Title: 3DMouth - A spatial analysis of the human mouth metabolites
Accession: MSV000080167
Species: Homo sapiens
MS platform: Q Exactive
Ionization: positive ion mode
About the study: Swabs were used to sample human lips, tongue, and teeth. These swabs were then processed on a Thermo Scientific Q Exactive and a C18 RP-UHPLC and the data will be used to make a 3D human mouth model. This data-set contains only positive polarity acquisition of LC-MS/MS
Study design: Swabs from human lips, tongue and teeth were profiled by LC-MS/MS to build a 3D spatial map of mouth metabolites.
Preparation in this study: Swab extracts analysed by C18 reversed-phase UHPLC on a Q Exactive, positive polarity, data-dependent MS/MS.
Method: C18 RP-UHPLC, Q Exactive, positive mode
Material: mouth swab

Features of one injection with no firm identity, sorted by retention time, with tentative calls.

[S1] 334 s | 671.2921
83.0496 , 2 (C5H7O+)
89.0600 , 1
101.0600 , 1 (C5H9O2+)
103.0756 , 1 (C5H11O2+)
111.0442 , 4 (C6H7O2+)
127.0755 , 1 (C7H11O2+)
129.0545 , 2 (C6H9O3+)
155.0700 , 21
156.0733 , 2
173.0806 , 6
208.1013 , 2
217.1066 , 5
261.1323 , 1
316.1514 , 2
389.1794 , 1
424.1993 , 1
433.2054 , 2
671.2871 , 100 (precursor)
C30H48NaO15+; most likely C30H48O15 as [M+Na]+. No structure assigned. This ion alone may not settle the call. Confidence 0.87.

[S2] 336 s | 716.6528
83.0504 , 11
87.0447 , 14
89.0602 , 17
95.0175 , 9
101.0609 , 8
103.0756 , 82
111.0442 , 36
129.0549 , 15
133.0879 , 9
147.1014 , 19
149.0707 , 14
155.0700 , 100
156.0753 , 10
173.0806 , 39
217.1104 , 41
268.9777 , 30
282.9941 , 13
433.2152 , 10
Low-mass fragments fit 89.0602 C4H9O2+, 87.0447 C4H7O2+. Commonly read as 89.0602 (polyethylene glycol unit), though other structures fit. Formula: undetermined. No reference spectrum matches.

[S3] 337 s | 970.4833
83.0496 , 6 (C5H7O+)
111.0442 , 13 (C6H7O2+)
127.0753 , 4
129.0545 , 5 (C6H9O3+)
155.0700 , 100
156.0733 , 9
173.0806 , 25 (C8H13O4+)
199.0962 , 4
217.1066 , 24 (C10H17O5+)
261.1327 , 8 (C12H21O6+)
389.1796 , 7
433.2060 , 10
477.2321 , 4
649.3053 , 4
865.4039 , 6 (C40H65O20+)
866.4088 , 3
909.4309 , 11 (C42H69O21+ (C2H7NO lost))
910.4332 , 6 (C41H68NO21+ (C3H8O lost))
Tentative composition C44H76NO22+. Confidence 0.70.

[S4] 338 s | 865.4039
83.0496 , 6 (C5H7O+)
111.0442 , 15 (C6H7O2+)
127.0753 , 4 (C7H11O2+)
129.0545 , 4 (C6H9O3+)
155.0699 , 100
156.0733 , 9
173.0806 , 23 (C8H13O4+)
199.0962 , 3
217.1066 , 26 (C10H17O5+)
218.1100 , 3
261.1326 , 3
389.1797 , 6
433.2060 , 8
821.3784 , 3
865.4039 , 10 (precursor)
Tentative composition C40H65O20+. Confidence 0.81.

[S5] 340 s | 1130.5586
83.0495 , 8 (C5H7O+)
111.0441 , 19 (C6H7O2+)
115.0754 , 6 (C6H11O2+)
129.0545 , 13 (C6H9O3+)
143.0700 , 5 (C7H11O3+)
155.0699 , 100
156.0733 , 8
161.0805 , 9 (C7H13O4+)
173.0805 , 20 (C8H13O4+)
187.0961 , 27 (C9H15O4+)
217.1066 , 28 (C10H17O5+)
261.1327 , 7 (C12H21O6+)
389.1796 , 5
403.1953 , 8
433.2059 , 18
434.2092 , 4
649.3049 , 11 (C30H49O15+)
865.4044 , 6
Tentative composition C51H88NO26+. Confidence 0.51.

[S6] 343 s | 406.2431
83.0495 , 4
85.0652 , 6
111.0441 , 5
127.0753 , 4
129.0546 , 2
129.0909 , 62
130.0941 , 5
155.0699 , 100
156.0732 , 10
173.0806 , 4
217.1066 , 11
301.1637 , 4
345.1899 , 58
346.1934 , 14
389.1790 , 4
Formula candidates: C19H36NO8+ (81% of fragment height). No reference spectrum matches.

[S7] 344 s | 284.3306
102.1279 , 2 (C6H16N+)
172.2056 , 1
184.2054 , 1
186.2213 , 28 (C12H28N+ (C7H14 lost))
187.2247 , 4
200.2364 , 1
284.3304 , 100 (precursor)
Tentative composition C19H42N+. Confidence 0.77.

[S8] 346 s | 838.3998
83.0504 , 6 (C5H7O+)
103.0767 , 6 (C5H11O2+)
111.0442 , 18 (C6H7O2+)
129.0545 , 8 (C6H9O3+)
149.0710 , 7
155.0700 , 100
156.0757 , 7
173.0806 , 41 (C8H13O4+)
217.1066 , 39 (C10H17O5+)
218.1135 , 4
219.0760 , 6
259.1075 , 4
261.1373 , 6
270.3196 , 7
389.1804 , 12 (C18H29O9+)
433.2063 , 13
821.3785 , 18 (C38H61O19+ (NH3 lost))
822.3791 , 10 (C37H60NO19+ (CH4 lost))
C38H64NO19+; most likely C38H60O19 as [M+NH4]+. No structure assigned. Confidence 0.88.

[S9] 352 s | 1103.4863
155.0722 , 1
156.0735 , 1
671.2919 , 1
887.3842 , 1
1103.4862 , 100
Tentative composition C52H79O25+. A better scan would help confirm this. Confidence 0.73.
Structure candidates for C52H78O25 [M+H]+, most likely first: COCC1OC(OC2C(COCc3ccccc3)OC(C)C(OC)C2OC)C(OC)C(OC)C1OC1OC(CO)C(OC2OC(CO)C(OC3OC4COC(c5ccccc5)OC4C(O)C3O)C(O)C2O)C(OC)C1OC: 0.11; none of these: 0.89

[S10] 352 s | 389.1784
83.0496 , 7 (C5H7O+)
101.0599 , 4 (C5H9O2+)
103.0755 , 4 (C5H11O2+)
111.0442 , 14 (C6H7O2+)
127.0753 , 5 (C7H11O2+)
129.0546 , 8 (C6H9O3+)
149.0231 , 85 (C8H5O3+)
155.0700 , 100
156.0734 , 10
167.0335 , 8 (C8H7O4+)
173.0806 , 32 (C8H13O4+)
174.0838 , 3
199.0959 , 2
217.1066 , 19 (C10H17O5+)
225.0425 , 3
261.1327 , 4
345.1534 , 5 (C16H25O8+ (C2H4O lost))
389.1798 , 36 (precursor)
Tentatively 1,4,7,14,17-pentaoxacyclotricosane-8,13,18,23-tetrone, O=C1CCCCC(=O)OCCOC(=O)CCCCC(=O)OCCOCCO1 (C18H28O9, [M+H]+). Confidence 0.65.
Structure candidates for C18H28O9 [M+H]+, most likely first: 1,4,7,14,17-pentaoxacyclotricosane-8,13,18,23-tetrone, O=C1CCCCC(=O)OCCOC(=O)CCCCC(=O)OCCOCCO1: 0.65; none of these: 0.35

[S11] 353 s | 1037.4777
83.0496 , 7 (C5H7O+)
111.0442 , 14 (C6H7O2+)
127.0753 , 4 (C7H11O2+)
129.0545 , 6 (C6H9O3+)
155.0699 , 100
156.0733 , 8
173.0805 , 30 (C8H13O4+)
174.0838 , 3
199.0960 , 3
217.1066 , 29 (C10H17O5+)
218.1099 , 3
261.1325 , 3
345.1536 , 2
389.1797 , 8
433.2059 , 8
605.2795 , 3
649.3053 , 3
1037.4763 , 5 (precursor)
Tentative composition C48H77O24+. Confidence 0.85.

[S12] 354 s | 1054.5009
83.0496 , 6 (C5H7O+)
111.0442 , 13 (C6H7O2+)
127.0753 , 4
129.0545 , 6 (C6H9O3+)
155.0700 , 100
156.0733 , 8
173.0806 , 31 (C8H13O4+)
199.0962 , 3
217.1066 , 32 (C10H17O5+)
218.1100 , 3
261.1328 , 3
345.1534 , 3
389.1798 , 9
433.2061 , 9
605.2791 , 4
649.3050 , 4 (C30H49O15+)
1037.4784 , 17 (C48H77O24+ (NH3 lost))
1038.4810 , 12 (C47H76NO24+ (CH4 lost))
Tentative composition C48H80NO24+. Confidence 0.69.

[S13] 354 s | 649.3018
83.0496 , 6 (C5H7O+)
89.0600 , 3
101.0600 , 2
103.0756 , 9 (C5H11O2+)
111.0442 , 14 (C6H7O2+)
127.0753 , 4 (C7H11O2+)
129.0546 , 6 (C6H9O3+)
155.0700 , 100
156.0733 , 9
173.0806 , 26 (C8H13O4+)
199.0962 , 3
217.1067 , 32 (C10H17O5+)
218.1101 , 4
261.1329 , 3
389.1797 , 5 (C18H29O9+)
433.2064 , 4 (C20H33O10+)
605.2796 , 4 (C28H45O14+ (C2H4O lost))
649.3055 , 19 (precursor)
Tentative composition C30H49O15+. Confidence 0.66.
Structure candidates for C30H48O15 [M+H]+, most likely first: O=C1CCCCC(=O)OCCOCCOC(=O)CCCCC(=O)OCCOCCOC(=O)CCCCC(=O)OCCOCCO1 (in silico): 0.22; none of these: 0.78

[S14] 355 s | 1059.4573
111.0451 , 1 (C6H7O2+)
155.0700 , 3
173.0830 , 1 (C8H13O4+)
455.1954 , 1
601.2571 , 1
627.2684 , 1
671.2869 , 1
697.3164 , 1
817.3589 , 1
843.3726 , 1
887.4022 , 1
1059.4586 , 100 (precursor)
C48H76NaO24+; most likely C48H76O24 as [M+Na]+. No structure assigned. This ion alone may not settle the call. Confidence 0.71.

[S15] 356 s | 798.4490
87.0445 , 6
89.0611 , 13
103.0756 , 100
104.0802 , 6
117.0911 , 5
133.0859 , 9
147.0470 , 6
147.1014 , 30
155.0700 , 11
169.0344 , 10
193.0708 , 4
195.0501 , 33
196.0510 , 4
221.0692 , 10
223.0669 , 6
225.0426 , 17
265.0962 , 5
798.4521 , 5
Low-mass fragments fit 89.0611 C4H9O2+, 87.0445 C4H7O2+. Formula: undetermined. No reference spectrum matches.

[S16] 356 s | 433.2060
83.0496 , 7 (C5H7O+)
101.0600 , 2
111.0442 , 15 (C6H7O2+)
113.0598 , 2
127.0753 , 4 (C7H11O2+)
129.0546 , 5 (C6H9O3+)
155.0700 , 100
156.0733 , 10
173.0806 , 22 (C8H13O4+)
174.0840 , 2
199.0963 , 2
217.1067 , 17 (C10H17O5+)
218.1101 , 2
261.1327 , 2
389.1800 , 8 (C18H29O9+ (C2H4O lost))
390.1829 , 2
433.2062 , 37 (precursor)
Tentatively 1,4,7,14,17,20-hexaoxacyclohexacosane-8,13,21,26-tetrone, O=C1CCCCC(=O)OCCOCCOC(=O)CCCCC(=O)OCCOCCO1 (C20H32O10, [M+H]+). Likely class: Carboxylic acids and derivatives. Confidence 0.67.
Structure candidates for C20H32O10 [M+H]+, most likely first: 1,4,7,14,17,20-hexaoxacyclohexacosane-8,13,21,26-tetrone, O=C1CCCCC(=O)OCCOCCOC(=O)CCCCC(=O)OCCOCCO1: 0.67; none of these: 0.33

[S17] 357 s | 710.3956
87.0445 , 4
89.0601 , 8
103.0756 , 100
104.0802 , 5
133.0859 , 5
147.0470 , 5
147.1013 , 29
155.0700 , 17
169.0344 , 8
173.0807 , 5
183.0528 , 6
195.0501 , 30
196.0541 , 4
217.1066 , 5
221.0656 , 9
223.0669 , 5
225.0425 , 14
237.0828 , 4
Low-mass fragments fit 89.0601 C4H9O2+. Formula candidates: C33H60NO15+ (93% of fragment height). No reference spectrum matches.

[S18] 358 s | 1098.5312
83.0496 , 5 (C5H7O+)
111.0442 , 14 (C6H7O2+)
127.0753 , 4
129.0545 , 3
155.0700 , 100
156.0732 , 8
173.0806 , 23 (C8H13O4+)
199.0961 , 3
217.1066 , 28 (C10H17O5+)
218.1101 , 3
261.1326 , 3
389.1798 , 7
433.2060 , 10
605.2798 , 3
649.3048 , 5 (C30H49O15+)
1037.4780 , 3
1081.5039 , 19 (C50H81O25+ (NH3 lost))
1082.5077 , 13 (C49H80NO25+ (CH4 lost))
C50H84NO25+; most likely C50H80O25 as [M+NH4]+. No structure assigned. Confidence 0.75.

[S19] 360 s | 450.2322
83.0496 , 5 (C5H7O+)
101.0600 , 2
103.0756 , 3
111.0442 , 11 (C6H7O2+)
127.0753 , 3
129.0546 , 5 (C6H9O3+)
155.0700 , 100
156.0733 , 10
173.0806 , 23 (C8H13O4+)
217.1067 , 18 (C10H17O5+)
218.1102 , 3
261.1329 , 3
345.1538 , 2
389.1798 , 11 (C18H29O9+ (C2H7NO lost))
390.1831 , 3
433.2062 , 86 (C20H33O10+ (NH3 lost))
434.2094 , 26
435.2112 , 3
Likely 1,4,7,14,17,20-hexaoxacyclohexacosane-8,13,21,26-tetrone, O=C1CCCCC(=O)OCCOCCOC(=O)CCCCC(=O)OCCOCCO1 (C20H32O10, [M+NH4]+). Likely class: Carboxylic acids and derivatives. Confidence 0.74.
Structure candidates for C20H32O10 [M+NH4]+, most likely first: 1,4,7,14,17,20-hexaoxacyclohexacosane-8,13,21,26-tetrone, O=C1CCCCC(=O)OCCOCCOC(=O)CCCCC(=O)OCCOCCO1: 0.74; none of these: 0.26

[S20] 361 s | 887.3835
87.0454 , 1 (C4H7O2+)
89.0601 , 6 (C4H9O2+)
103.0756 , 14 (C5H11O2+)
104.0801 , 1
111.0443 , 2 (C6H7O2+)
123.0820 , 2 (C8H11O+)
133.0859 , 5 (C6H13O3+)
147.1013 , 5 (C7H15O3+)
155.0701 , 10
156.0756 , 1
173.0809 , 3
177.1145 , 2 (C8H17O4+)
217.1065 , 3
219.0759 , 3 (C14H12NaO+)
397.2113 , 12
398.2150 , 6
517.3218 , 2
887.3868 , 100 (precursor)
C40H64NaO20+; most likely C40H64O20 as [M+Na]+. No structure assigned. This ion alone may not settle the call. Confidence 0.83.

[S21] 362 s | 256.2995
144.1746 , 13 (C9H22N+)
145.1780 , 1
256.2994 , 100 (precursor)
The ion is C17H38N+. Likely class: Organonitrogen compounds. Confidence 1.00.

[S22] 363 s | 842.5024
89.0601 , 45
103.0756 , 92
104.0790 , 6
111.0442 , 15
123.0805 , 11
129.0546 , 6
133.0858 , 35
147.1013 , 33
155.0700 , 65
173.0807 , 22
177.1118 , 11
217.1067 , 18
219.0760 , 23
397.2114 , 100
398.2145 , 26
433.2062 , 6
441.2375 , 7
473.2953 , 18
Low-mass fragments fit 89.0601 C4H9O2+. Commonly read as 89.0601 (polyethylene glycol unit), though other structures fit. Formula: undetermined. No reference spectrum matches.

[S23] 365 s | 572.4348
85.1016 , 20 (C6H13+)
89.0601 , 100 (C4H9O2+)
95.0172 , 11
103.0756 , 59 (C5H11O2+)
111.0443 , 24 (C6H7O2+)
117.0925 , 9 (C6H13O2+)
129.0561 , 11 (C6H9O3+)
133.0858 , 55 (C6H13O3+)
147.1014 , 9 (C7H15O3+)
155.0701 , 94
156.0757 , 9
173.0807 , 36 (C8H13O4+)
177.1120 , 18 (C8H17O4+)
208.1016 , 10
217.1067 , 35 (C10H17O5+)
219.0763 , 9
261.1373 , 9
268.9779 , 13
C28H62NO10+; most likely C28H58O10 as [M+NH4]+. No structure assigned. A better scan would help confirm this. Confidence 0.90.
Structure candidates for C28H58O10 [M+NH4]+, most likely first: CCCCCCCCCCOCCOCCOCCOCCOCCOCCOCCOCCOCCO: 0.49; CC(C)CCCCCCCOCCOCCOCCOCCOCCOCCOCCOCCOCCO: 0.03; none of these: 0.48

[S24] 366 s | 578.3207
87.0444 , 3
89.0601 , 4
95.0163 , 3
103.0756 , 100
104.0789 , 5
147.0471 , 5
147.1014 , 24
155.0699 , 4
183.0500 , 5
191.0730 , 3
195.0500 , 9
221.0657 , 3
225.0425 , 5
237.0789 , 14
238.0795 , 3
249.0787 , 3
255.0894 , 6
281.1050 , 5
Formula candidates: C24H52NO12S+ (96% of fragment height). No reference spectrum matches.

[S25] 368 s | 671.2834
83.0497 , 1 (C5H7O+)
89.0610 , 1 (C4H9O2+)
103.0756 , 3 (C5H11O2+)
111.0442 , 2 (C6H7O2+)
129.0544 , 1
133.0858 , 1 (C6H13O3+)
155.0700 , 10
173.0806 , 2
200.2400 , 3
208.1014 , 1
217.1067 , 2
219.0762 , 1
261.1373 , 1
319.1720 , 2
433.2047 , 1
493.2149 , 2 (C18H37O15+)
494.2274 , 1
671.2823 , 100 (precursor)
C30H48NaO15+; most likely C30H48O15 as [M+Na]+. No structure assigned. This ion alone may not settle the call. Confidence 0.84.
